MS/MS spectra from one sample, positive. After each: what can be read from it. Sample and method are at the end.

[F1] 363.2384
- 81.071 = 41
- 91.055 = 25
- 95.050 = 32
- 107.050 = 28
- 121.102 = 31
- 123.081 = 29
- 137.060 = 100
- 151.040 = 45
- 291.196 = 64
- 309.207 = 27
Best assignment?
C18H35O7+; most likely C18H34O7 as [M+H]+. No structure assigned. Confidence 0.89. Eluted at 10.0 min.
Assigned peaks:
- m/z 291.196 C18H27O3+ (loss of H8O4)
- m/z 151.040 C8H7O3+
- m/z 137.060 C8H9O2+
- m/z 123.081 C8H11O+
- m/z 121.102 C9H13+
- m/z 107.050 C7H7O+
- m/z 95.050 C6H7O+
- m/z 91.055 C7H7+
- m/z 81.071 C6H9+

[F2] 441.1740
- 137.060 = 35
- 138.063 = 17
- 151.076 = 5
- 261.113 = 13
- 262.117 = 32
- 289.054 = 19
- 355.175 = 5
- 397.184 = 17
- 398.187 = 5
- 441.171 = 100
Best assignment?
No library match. Formula: undetermined. Neutral losses: CO2 to 397.184, C3H2O3 to 355.175. Eluted at 10.1 min.

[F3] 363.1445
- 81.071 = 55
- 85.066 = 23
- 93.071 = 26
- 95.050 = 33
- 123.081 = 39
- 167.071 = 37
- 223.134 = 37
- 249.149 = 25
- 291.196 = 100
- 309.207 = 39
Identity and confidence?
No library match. Formula: undetermined. Low-mass fragments fit 123.081 C8H11O+, 95.050 C6H7O+, 93.071 C7H9+, 85.066 C5H9O+, 81.071 C6H9+. Eluted at 10.0 min.

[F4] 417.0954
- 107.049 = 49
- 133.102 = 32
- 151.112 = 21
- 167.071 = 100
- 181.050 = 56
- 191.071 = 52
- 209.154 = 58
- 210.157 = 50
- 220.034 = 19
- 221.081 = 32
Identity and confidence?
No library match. Formula: undetermined. Low-mass fragments fit 151.112 C10H15O+, 133.102 C10H13+, 107.049 C7H7O+. Eluted at 10.1 min.

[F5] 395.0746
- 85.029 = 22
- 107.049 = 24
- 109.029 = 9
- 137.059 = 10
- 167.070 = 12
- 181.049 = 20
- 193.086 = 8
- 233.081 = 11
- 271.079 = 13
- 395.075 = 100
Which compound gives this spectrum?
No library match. Formula: undetermined. Low-mass fragments fit 109.029 C6H5O2+, 107.049 C7H7O+, 85.029 C4H5O2+. Eluted at 10.0 min.

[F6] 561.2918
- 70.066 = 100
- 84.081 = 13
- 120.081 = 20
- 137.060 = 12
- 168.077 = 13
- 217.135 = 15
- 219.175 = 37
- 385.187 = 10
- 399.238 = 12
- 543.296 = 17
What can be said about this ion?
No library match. Formula: undetermined. Low-mass fragments fit 168.077 C7H10N3O2+, 120.081 C8H10N+, 84.081 C5H10N+, 70.066 C4H8N+. Eluted at 10.1 min.

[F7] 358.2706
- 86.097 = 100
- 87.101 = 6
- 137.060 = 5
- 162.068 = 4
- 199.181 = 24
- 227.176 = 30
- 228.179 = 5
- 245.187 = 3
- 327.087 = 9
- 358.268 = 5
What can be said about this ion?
C18H36N3O4+; most likely C18H35N3O4 as [M+H]+. No structure assigned. Confidence 0.96. Eluted at 10.0 min.
Assigned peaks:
- m/z 358.268 precursor
- m/z 227.176 C12H23N2O2+
- m/z 199.181 C11H23N2O+
- m/z 137.060 C8H9O2+
- m/z 86.097 C5H12N+
Chance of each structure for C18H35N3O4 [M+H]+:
- Leu-leu-leu, CC(C)CC(N)C(=O)NC(CC(C)C)C(=O)NC(CC(C)C)C(=O)O, p=15%
- Ile-Ile-Ile, CCC(C)C(N)C(=O)NC(C(=O)NC(C(=O)O)C(C)CC)C(C)CC, p=4%
- something else, p=81%

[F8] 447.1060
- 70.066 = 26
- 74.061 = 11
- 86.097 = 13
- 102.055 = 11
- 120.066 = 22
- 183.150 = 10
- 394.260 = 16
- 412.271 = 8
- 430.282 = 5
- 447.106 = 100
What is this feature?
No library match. Formula: undetermined. Low-mass fragments fit 120.066 C4H10NO3+, 102.055 C4H8NO2+, 86.097 C5H12N+, 74.061 C3H8NO+. Eluted at 10.1 min.

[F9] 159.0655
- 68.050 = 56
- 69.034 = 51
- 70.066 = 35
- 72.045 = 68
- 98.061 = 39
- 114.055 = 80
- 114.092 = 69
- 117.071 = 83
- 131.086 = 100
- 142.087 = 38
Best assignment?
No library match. Formula: undetermined. Low-mass fragments fit 114.055 C5H8NO2+, 98.061 C5H8NO+, 69.034 C4H5O+, 68.050 C4H6N+. Eluted at 10.0 min.

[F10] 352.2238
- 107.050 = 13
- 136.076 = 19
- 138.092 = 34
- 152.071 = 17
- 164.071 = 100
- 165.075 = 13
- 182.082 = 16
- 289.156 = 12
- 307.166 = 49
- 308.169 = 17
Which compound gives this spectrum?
Tentative composition C18H30N3O4+. Confidence 0.53. Eluted at 10.0 min.
Assigned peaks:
- m/z 307.166 C16H23N2O4+ (loss of C2H7N)
- m/z 289.156 C16H21N2O3+ (loss of C2H9NO)
- m/z 182.082 C9H12NO3+
- m/z 164.071 C9H10NO2+
- m/z 152.071 C8H10NO2+
- m/z 138.092 C8H12NO+
- m/z 136.076 C8H10NO+
- m/z 107.050 C7H7O+

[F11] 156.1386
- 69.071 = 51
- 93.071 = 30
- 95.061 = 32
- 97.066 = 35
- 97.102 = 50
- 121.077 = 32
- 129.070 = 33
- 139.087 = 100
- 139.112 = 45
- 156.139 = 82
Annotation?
Ion formula C9H18NO+; adduct and structure open. Confidence 0.94. Eluted at 10.0 min.
Assigned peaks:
- m/z 156.139 precursor
- m/z 139.112 C9H15O+ (loss of NH3)
- m/z 97.102 C7H13+ (loss of C2H5NO)
- m/z 97.066 C6H9O+ (loss of C3H9N)
- m/z 93.071 C7H9+ (loss of C2H9NO)
- m/z 69.071 C5H9+ (loss of C4H9NO)

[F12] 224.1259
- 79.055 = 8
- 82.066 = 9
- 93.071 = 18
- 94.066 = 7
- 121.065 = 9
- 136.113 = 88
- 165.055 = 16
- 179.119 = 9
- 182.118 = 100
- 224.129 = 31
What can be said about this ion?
Tentative composition C12H18NO3+. Confidence 0.85. Eluted at 10.1 min.
Assigned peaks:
- m/z 224.129 precursor
- m/z 182.118 C10H16NO2+ (loss of C2H2O)
- m/z 165.055 C9H9O3+ (loss of C3H9N)
- m/z 136.113 C9H14N+ (loss of C3H4O3)
- m/z 121.065 C8H9O+
- m/z 94.066 C6H8N+
- m/z 93.071 C7H9+
- m/z 82.066 C5H8N+
- m/z 79.055 C6H7+

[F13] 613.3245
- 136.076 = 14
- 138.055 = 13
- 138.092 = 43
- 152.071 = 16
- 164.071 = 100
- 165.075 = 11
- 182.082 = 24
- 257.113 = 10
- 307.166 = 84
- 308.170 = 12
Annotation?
The ion at 307.166 would be the monomer if this is a proton-bound dimer. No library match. Formula: undetermined. Low-mass fragments fit 152.071 C8H10NO2+, 138.092 C8H12NO+, 138.055 C7H8NO2+. Eluted at 10.0 min.

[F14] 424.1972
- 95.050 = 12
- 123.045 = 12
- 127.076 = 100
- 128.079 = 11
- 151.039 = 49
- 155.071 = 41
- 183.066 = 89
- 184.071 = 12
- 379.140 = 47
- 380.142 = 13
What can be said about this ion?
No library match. Formula: undetermined. Neutral losses: C2H7N to 379.140. Low-mass fragments fit 155.071 C8H11O3+, 151.039 C8H7O3+, 127.076 C7H11O2+, 123.045 C7H7O2+, 95.050 C6H7O+. Eluted at 10.1 min.

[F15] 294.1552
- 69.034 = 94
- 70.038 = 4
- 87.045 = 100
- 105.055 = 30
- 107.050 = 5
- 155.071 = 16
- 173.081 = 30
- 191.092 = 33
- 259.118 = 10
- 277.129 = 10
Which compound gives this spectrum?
[M+NH4]+ of C12H20O7, probably 3R-[3R-(3R-Hydroxybutyryloxy)-butyryloxy)buteric acid, CC(O)CC(=O)OC(C)CC(=O)OC(C)CC(=O)O. Confidence 0.71. Eluted at 10.1 min.
Assigned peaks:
- m/z 277.129 C12H21O7+ (loss of NH3)
- m/z 191.092 C8H15O5+
- m/z 173.081 C8H13O4+
- m/z 155.071 C8H11O3+
- m/z 107.050 C7H7O+
- m/z 105.055 C4H9O3+
- m/z 87.045 C4H7O2+
- m/z 69.034 C4H5O+
Chance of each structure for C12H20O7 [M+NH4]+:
- 3R-[3R-(3R-Hydroxybutyryloxy)-butyryloxy)buteric acid, CC(O)CC(=O)OC(C)CC(=O)OC(C)CC(=O)O, p=71%
- 2-[3-(4-hydroxybutanoyloxy)butanoyloxy]butanoic acid, CCC(OC(=O)CC(C)OC(=O)CCCO)C(=O)O, p=4%
- something else, p=25%

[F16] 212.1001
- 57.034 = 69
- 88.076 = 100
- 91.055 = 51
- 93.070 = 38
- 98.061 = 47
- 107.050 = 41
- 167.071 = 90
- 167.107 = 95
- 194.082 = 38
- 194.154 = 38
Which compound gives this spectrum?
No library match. Formula: undetermined. Low-mass fragments fit 98.061 C5H8NO+, 88.076 C4H10NO+. Eluted at 10.1 min.

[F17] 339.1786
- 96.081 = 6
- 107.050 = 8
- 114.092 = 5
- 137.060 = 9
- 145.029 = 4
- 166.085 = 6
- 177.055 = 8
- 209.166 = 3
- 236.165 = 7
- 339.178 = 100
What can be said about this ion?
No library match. Formula: undetermined. Low-mass fragments fit 114.092 C6H12NO+, 107.050 C7H7O+, 96.081 C6H10N+. Eluted at 10.0 min.

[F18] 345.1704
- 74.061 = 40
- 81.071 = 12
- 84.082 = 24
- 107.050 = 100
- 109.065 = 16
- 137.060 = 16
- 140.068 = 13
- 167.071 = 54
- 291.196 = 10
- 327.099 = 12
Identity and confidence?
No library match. Formula: undetermined. Low-mass fragments fit 109.065 C7H9O+, 107.050 C7H7O+, 84.082 C5H10N+, 81.071 C6H9+, 74.061 C3H8NO+. Eluted at 10.1 min.

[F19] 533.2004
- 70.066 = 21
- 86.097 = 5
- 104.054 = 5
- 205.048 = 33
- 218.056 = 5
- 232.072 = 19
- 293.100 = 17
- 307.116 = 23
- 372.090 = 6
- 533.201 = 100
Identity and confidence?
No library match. Formula: undetermined. Low-mass fragments fit 86.097 C5H12N+, 70.066 C4H8N+. Eluted at 10.0 min.

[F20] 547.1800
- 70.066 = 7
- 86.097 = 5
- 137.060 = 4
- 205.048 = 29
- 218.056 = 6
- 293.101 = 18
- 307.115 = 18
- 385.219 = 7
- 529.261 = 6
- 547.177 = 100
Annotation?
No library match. Formula: undetermined. Low-mass fragments fit 86.097 C5H12N+, 70.066 C4H8N+. Eluted at 10.2 min.

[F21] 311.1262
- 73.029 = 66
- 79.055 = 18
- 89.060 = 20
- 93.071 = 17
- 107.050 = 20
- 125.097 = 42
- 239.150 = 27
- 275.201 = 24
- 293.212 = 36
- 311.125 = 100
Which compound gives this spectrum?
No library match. Formula: undetermined. Low-mass fragments fit 125.097 C8H13O+, 107.050 C7H7O+, 93.071 C7H9+, 89.060 C4H9O2+, 79.055 C6H7+, 73.029 C3H5O2+. Eluted at 10.2 min.

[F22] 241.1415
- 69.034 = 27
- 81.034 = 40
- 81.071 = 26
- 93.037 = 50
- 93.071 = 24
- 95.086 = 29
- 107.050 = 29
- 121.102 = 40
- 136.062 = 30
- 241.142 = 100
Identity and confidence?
Tentative composition C11H22NaO4+. Confidence 0.61. Eluted at 10.1 min.
Assigned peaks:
- m/z 241.142 precursor
- m/z 121.102 C9H13+
- m/z 107.050 C7H7O+
- m/z 95.086 C7H11+
- m/z 93.071 C7H9+
- m/z 81.071 C6H9+
- m/z 81.034 C5H5O+
- m/z 69.034 C4H5O+

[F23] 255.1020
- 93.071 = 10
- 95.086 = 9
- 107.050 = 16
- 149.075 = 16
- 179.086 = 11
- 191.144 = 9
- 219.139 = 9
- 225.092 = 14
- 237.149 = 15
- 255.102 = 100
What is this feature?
Ion formula C16H15O3+; adduct and structure open. A better scan would help confirm this. Confidence 0.92. Eluted at 10.1 min.
Assigned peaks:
- m/z 255.102 precursor
- m/z 225.092 C15H13O2+ (loss of CH2O)
- m/z 179.086 C14H11+ (loss of C2H4O3)
- m/z 107.050 C7H7O+
- m/z 93.071 C7H9+

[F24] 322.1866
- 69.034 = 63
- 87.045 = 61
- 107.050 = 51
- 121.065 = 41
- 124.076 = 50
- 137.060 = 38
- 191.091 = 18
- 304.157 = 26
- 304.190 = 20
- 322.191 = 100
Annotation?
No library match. Tentative formulas, best first: C14H28NO7+ 0.60. If C14H28NO7+: assigned ions: 137.060 C8H9O2+, 121.065 C8H9O+, 107.050 C7H7O+, 87.045 C4H7O2+, 69.034 C4H5O+. Eluted at 10.1 min.

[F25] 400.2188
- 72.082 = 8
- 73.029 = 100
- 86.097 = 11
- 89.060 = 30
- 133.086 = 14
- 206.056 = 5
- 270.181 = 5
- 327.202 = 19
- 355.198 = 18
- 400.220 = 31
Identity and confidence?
Tentative composition C16H34NO10+. Confidence 0.65. Eluted at 10.1 min.
Assigned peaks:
- m/z 400.220 precursor
- m/z 355.198 C15H31O9+ (loss of CH3NO)
- m/z 327.202 C14H31O8+ (loss of C2H3NO2)
- m/z 133.086 C6H13O3+
- m/z 89.060 C4H9O2+
- m/z 73.029 C3H5O2+
Chance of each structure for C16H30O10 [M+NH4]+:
- O=C(O)CCOCCOCCOCCOCCOCCOCCC(=O)O, p=38%
- O=COCCOCCOCCOCCOCCOCCOCCOC=O (in silico), p=3%
- something else, p=59%

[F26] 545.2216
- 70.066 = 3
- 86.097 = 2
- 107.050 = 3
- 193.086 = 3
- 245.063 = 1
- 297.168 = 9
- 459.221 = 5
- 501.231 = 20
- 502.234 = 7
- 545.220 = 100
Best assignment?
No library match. Formula: undetermined. Low-mass fragments fit 107.050 C7H7O+, 86.097 C5H12N+, 70.066 C4H8N+. Eluted at 9.9 min.

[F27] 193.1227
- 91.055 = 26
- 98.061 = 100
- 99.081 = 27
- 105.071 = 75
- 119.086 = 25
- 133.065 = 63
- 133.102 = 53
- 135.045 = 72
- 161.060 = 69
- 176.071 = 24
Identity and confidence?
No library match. Formula: undetermined. Neutral losses: C2H4O2 to 133.102. Low-mass fragments fit 133.102 C10H13+, 119.086 C9H11+, 105.071 C8H9+, 99.081 C6H11O+, 91.055 C7H7+. Eluted at 10.1 min.

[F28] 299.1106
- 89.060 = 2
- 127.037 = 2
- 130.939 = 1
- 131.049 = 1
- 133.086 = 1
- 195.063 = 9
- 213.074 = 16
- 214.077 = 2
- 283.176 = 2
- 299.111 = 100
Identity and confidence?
[M+Na]+ of C12H20O7; best candidate, uncertain: 3R-[3R-(3R-Hydroxybutyryloxy)-butyryloxy)buteric acid, CC(O)CC(=O)OC(C)CC(=O)OC(C)CC(=O)O. Confidence 0.68. Eluted at 10.1 min.
Assigned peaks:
- m/z 299.111 precursor
- m/z 213.074 C8H14NaO5+ (loss of C4H6O2)
- m/z 195.063 C8H12NaO4+
- m/z 133.086 C6H13O3+
- m/z 131.049 C9H7O+
- m/z 127.037 C4H8NaO3+
- m/z 89.060 C4H9O2+
Chance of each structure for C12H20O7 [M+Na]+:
- 3R-[3R-(3R-Hydroxybutyryloxy)-butyryloxy)buteric acid, CC(O)CC(=O)OC(C)CC(=O)OC(C)CC(=O)O, p=68%
- something else, p=32%

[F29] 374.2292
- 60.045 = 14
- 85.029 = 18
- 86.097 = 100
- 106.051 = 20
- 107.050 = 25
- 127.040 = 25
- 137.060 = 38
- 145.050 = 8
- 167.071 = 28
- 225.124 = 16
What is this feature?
Tentative composition C17H32N3O6+. The call may need more than this one scan. Confidence 0.70. Eluted at 10.1 min.
Assigned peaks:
- m/z 225.124 C11H17N2O3+
- m/z 167.071 C9H11O3+
- m/z 145.050 C6H9O4+
- m/z 137.060 C8H9O2+
- m/z 127.040 C6H7O3+
- m/z 107.050 C7H7O+
- m/z 106.051 C3H8NO3+
- m/z 86.097 C5H12N+
- m/z 85.029 C4H5O2+
- m/z 60.045 C2H6NO+

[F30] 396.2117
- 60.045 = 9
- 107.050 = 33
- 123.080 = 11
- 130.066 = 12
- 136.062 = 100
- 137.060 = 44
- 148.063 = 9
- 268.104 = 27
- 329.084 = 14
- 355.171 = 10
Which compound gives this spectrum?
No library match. Formula: undetermined. Low-mass fragments fit 148.063 C6H6N5+, 136.062 C5H6N5+, 130.066 C9H8N+, 107.050 C7H7O+, 60.045 C2H6NO+. Eluted at 10.1 min.

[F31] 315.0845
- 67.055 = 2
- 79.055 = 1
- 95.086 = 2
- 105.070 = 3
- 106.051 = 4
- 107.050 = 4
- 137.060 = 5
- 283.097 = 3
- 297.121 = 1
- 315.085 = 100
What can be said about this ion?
[M+K]+ of C12H20O7; best candidate, uncertain: 3R-[3R-(3R-Hydroxybutyryloxy)-butyryloxy)buteric acid, CC(O)CC(=O)OC(C)CC(=O)OC(C)CC(=O)O. Another ion of the same compound would help confirm this. Confidence 0.64. Eluted at 10.1 min.
Assigned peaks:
- m/z 315.085 precursor
- m/z 137.060 C8H9O2+
- m/z 107.050 C7H7O+
- m/z 105.070 C8H9+
- m/z 95.086 C7H11+
- m/z 79.055 C6H7+
- m/z 67.055 C5H7+

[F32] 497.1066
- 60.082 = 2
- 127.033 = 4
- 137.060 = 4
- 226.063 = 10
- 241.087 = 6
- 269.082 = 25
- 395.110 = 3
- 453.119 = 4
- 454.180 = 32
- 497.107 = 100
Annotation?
C20H26KO12+; most likely C20H26O12 as [M+K]+. No structure assigned. Class: Organooxygen compounds. Another ion of the same compound would help confirm this. Confidence 0.92. Eluted at 10.0 min.
Assigned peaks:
- m/z 497.107 precursor
- m/z 453.119 C19H26KO10+ (loss of CO2)
- m/z 269.082 C16H13O4+
- m/z 241.087 C15H13O3+
- m/z 226.063 C14H10O3+•
- m/z 137.060 C8H9O2+

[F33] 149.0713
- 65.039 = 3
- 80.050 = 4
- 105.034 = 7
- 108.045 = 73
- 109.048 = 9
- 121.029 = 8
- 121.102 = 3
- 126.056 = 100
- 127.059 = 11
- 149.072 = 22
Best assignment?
Tentative composition C8H9N2O+. Eluted at 10.1 min.

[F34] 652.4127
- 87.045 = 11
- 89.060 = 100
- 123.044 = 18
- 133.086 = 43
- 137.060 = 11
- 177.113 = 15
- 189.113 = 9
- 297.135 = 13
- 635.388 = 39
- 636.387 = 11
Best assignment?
[M+NH4]+ of C28H58O15, probably HO-PEG14-OH, OCCOCCOCCOCCOCCOCCOCCOCCOCCOCCOCCOCCOCCOCCO. Class: Organooxygen compounds. Confidence 0.72. Eluted at 10.0 min.
Assigned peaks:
- m/z 635.388 C28H59O15+ (loss of NH3)
- m/z 297.135 C15H21O6+
- m/z 189.113 C9H17O4+
- m/z 177.113 C8H17O4+
- m/z 137.060 C8H9O2+
- m/z 133.086 C6H13O3+
- m/z 123.044 C7H7O2+
- m/z 89.060 C4H9O2+
- m/z 87.045 C4H7O2+
Chance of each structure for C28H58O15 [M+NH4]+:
- HO-PEG14-OH, OCCOCCOCCOCCOCCOCCOCCOCCOCCOCCOCCOCCOCCOCCO, p=72%
- something else, p=28%

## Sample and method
Organism: Cyrtopodium glutiniferum
Mass spectrometer: Q Exactive Plus
Preparation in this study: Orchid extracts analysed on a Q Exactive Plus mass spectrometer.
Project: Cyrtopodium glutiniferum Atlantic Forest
